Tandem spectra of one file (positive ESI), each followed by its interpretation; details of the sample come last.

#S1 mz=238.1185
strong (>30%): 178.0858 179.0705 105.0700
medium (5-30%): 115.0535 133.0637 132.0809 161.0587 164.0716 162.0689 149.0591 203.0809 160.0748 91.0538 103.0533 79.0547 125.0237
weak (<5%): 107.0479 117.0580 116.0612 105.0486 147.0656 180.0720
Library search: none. Ranked ion formulas (unconfirmed): C11H16N3O3+ 0.29. Low-mass fragments fit 132.0809 C9H10N+, 125.0237 C6H5O3+, 105.0700 C8H9+, 91.0538 C7H7+, 79.0547 C6H7+. Elutes at 1.4 min.

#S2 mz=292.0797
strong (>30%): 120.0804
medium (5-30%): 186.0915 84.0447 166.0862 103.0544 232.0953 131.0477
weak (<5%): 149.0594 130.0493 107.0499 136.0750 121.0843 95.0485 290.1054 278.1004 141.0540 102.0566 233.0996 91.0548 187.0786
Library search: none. Ranked ion formulas (unconfirmed): C12H15NNaO6+ 0.10. Low-mass fragments fit 120.0804 C8H10N+, 103.0544 C8H7+, 84.0447 C4H6NO+. Elutes at 1.5 min.

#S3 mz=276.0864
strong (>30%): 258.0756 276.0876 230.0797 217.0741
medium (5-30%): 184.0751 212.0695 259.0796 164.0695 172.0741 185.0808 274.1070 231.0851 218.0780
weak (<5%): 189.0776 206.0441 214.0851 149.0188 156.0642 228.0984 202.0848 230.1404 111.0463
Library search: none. No formula scored well. Precursor loses H2O to 258.0756, CH2O2 to 230.0797, CH2O2 + H2O to 212.0695. Elutes at 0.9 min.

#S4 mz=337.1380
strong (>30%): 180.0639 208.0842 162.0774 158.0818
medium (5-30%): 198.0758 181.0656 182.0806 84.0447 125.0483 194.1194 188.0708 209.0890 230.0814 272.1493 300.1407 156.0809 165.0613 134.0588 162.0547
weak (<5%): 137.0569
Tentative composition C14H22N2NaO6+. This ion alone may not settle the call. Estimated probability 0.79. Elutes at 1.1 min.
Fragment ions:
84.0447 = C4H6NO+
137.0569 = C6H10NaO2+
156.0809 = C11H10N+
158.0818 = C7H12NO3+
162.0547 = C9H8NO2+
180.0639 = C7H11NNaO3+
182.0806 = C9H12NO3+
188.0708 = C11H10NO2+
198.0758 = C9H12NO4+
208.0842 = C10H12N2O3+•
230.0814 = C13H12NO3+
272.1493 = C13H22NO5+

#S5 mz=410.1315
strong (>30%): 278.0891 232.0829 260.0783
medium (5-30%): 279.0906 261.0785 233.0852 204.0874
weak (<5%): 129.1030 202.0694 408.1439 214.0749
Tentative composition C16H20N5O8+. Estimated probability 0.63. Elutes at 1.3 min.
Fragment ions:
232.0829 = C10H10N5O2+
260.0783 = C11H10N5O3+
278.0891 = C11H12N5O4+

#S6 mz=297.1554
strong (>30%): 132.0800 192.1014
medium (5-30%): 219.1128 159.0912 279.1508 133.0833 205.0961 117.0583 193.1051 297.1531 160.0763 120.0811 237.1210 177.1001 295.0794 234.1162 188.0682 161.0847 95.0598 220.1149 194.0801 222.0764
Tentative composition C13H21N4O4+. Estimated probability 0.58. Elutes at 0.9 min.
Possible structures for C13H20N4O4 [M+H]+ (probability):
0.15 COC(=O)C(CCCNC(=N)N)n1c(C=O)ccc1CO (in silico)
0.85 none of these
Fragment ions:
95.0598 = C5H7N2+
120.0811 = C8H10N+
132.0800 = C9H10N+
159.0912 = C10H11N2+
160.0763 = C10H10NO+
192.1014 = C11H14NO2+
219.1128 = C12H15N2O2+
222.0764 = C11H12NO4+
297.1531 = C13H21N4O4+ precursor

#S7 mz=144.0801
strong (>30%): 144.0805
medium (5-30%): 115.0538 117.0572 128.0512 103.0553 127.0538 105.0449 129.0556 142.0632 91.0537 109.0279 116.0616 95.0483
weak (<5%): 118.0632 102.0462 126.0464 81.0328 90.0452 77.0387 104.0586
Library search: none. No formula scored well. Precursor loses NH3 to 127.0538. Low-mass fragments fit 127.0538 C10H7+, 115.0538 C9H7+, 91.0537 C7H7+, 77.0387 C6H5+. Elutes at 1.5 min.

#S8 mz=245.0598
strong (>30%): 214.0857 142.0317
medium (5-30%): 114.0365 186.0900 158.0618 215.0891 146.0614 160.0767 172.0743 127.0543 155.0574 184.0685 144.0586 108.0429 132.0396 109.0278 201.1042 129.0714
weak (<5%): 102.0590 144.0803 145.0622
Tentative composition C9H13N2O4S+. Some main peaks are unassigned, so the spectrum may be mixed. Elutes at 0.9 min.

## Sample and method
Source given for the study: food metagenome
MS platform: maXis
Study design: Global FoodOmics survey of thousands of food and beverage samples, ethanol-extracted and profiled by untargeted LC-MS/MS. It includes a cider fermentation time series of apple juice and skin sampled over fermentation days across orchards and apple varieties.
Material: food
Method: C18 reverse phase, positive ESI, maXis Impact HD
Extract: ethanol-water
Study: GFOP - Food - Plate1-26;28
